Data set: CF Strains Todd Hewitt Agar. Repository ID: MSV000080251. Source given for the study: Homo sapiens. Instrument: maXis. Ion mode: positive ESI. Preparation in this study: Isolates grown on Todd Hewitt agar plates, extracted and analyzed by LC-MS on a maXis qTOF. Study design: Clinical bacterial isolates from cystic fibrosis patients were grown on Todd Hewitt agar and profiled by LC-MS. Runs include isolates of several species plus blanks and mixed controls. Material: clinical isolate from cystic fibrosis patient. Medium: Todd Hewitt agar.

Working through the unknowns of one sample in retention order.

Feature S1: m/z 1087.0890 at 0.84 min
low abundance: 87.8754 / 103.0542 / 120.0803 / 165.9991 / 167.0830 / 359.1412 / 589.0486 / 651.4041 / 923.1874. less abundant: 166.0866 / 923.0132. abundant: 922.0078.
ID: Small ions: 120.0803 C8H10N+, 103.0542 C8H7+.

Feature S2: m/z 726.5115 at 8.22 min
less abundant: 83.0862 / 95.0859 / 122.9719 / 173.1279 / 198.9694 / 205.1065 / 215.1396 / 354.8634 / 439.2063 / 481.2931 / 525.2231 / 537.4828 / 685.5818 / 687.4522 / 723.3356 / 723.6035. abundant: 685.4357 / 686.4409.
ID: Small ions: 95.0859 C7H11+, 83.0862 C6H11+.

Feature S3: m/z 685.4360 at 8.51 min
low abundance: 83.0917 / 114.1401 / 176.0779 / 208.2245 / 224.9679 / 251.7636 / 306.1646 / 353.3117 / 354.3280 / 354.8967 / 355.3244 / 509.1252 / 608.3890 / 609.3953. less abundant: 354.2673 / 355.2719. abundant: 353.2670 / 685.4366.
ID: Ion formula probably C42H63NaO4P+. This ion alone may not settle the call.

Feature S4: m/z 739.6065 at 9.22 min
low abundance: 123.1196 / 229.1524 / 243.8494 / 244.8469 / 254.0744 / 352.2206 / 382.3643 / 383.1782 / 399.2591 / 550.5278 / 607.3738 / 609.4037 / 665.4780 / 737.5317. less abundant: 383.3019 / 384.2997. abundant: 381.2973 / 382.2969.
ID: The ion is C42H84NaO8+. This scan alone may not settle the call.

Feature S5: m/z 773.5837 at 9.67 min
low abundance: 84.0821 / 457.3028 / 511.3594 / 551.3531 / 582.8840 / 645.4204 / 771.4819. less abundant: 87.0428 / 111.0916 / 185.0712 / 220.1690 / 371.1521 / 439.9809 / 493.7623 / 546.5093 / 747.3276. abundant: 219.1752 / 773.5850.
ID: Small ions: 111.0916 C6H11N2+, 87.0428 C4H7O2+.

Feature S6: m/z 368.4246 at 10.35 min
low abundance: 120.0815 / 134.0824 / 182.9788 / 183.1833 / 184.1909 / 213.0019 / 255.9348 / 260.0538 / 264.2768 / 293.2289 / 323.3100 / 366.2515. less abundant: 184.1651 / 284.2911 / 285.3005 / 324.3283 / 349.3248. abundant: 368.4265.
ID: Ion formula probably C25H54N+.

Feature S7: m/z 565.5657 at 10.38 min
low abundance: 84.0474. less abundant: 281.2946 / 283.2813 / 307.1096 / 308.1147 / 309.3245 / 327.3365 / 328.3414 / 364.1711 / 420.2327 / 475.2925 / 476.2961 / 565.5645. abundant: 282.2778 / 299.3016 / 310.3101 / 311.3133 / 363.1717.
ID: Ion formula probably C36H73N2O2+.

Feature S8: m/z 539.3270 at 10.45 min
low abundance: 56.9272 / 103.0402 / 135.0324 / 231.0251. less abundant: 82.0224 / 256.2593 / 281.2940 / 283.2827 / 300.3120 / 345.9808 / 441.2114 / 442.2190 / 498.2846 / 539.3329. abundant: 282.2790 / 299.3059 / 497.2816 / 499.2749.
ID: Ion formula probably C31H49NaO4P+. This ion alone may not settle the call. Some main peaks are unassigned, so the spectrum may be mixed.

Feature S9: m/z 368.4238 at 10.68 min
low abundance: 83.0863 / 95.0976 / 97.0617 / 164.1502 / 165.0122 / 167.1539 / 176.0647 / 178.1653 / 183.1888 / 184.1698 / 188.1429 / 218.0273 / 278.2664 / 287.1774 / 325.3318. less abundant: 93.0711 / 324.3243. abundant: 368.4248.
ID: The ion is C25H54N+. This scan alone may not settle the call.

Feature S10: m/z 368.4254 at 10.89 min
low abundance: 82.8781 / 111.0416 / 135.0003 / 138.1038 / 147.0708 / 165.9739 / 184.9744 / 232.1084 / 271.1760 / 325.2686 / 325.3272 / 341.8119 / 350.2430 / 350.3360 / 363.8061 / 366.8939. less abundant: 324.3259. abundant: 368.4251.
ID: Ion formula probably C25H54N+. This scan alone may not settle the call.

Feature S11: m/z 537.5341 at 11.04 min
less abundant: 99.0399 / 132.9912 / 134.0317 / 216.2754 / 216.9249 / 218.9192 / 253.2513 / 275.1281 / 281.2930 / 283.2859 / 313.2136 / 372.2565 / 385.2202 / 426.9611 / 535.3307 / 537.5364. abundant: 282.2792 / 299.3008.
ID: C34H69N2O2+; most likely C34H68N2O2 as [M+H]+. No structure assigned. Some main peaks are unassigned, so the spectrum may be mixed.

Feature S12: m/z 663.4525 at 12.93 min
low abundance: 292.2254 / 361.1863. less abundant: 155.1165 / 200.1194 / 226.9539 / 439.2048 [C26H32O4P+] / 494.1826 / 510.5572 / 537.3910 / 548.9432 / 552.3350 / 607.3884 [C38H56O4P+ (loss of C4H8)] / 608.3866 / 660.4211 / 663.4542 [C42H64O4P+ (precursor)]. abundant: 495.2641 [C30H40O4P+] / 496.2770 / 551.3275 [C34H48O4P+].
ID: C42H64O4P+; most likely C42H63O4P as [M+H]+. No structure assigned. Likely class: Organic phosphoric acids and derivatives.
Structure candidates for C42H63O4P [M+H]+, most likely first: Tris(2,4-di-tert-butylphenyl)phosphate, CC(C)(C)c1ccc(OP(=O)(Oc2ccc(C(C)(C)C)cc2C(C)(C)C)Oc2ccc(C(C)(C)C)cc2C(C)(C)C)c(C(C)(C)C)c1: 0.43; tris(2,6-ditert-butylphenyl) phosphate, CC(C)(C)c1cccc(C(C)(C)C)c1OP(=O)(Oc1c(C(C)(C)C)cccc1C(C)(C)C)Oc1c(C(C)(C)C)cccc1C(C)(C)C: 0.05; something else: 0.52
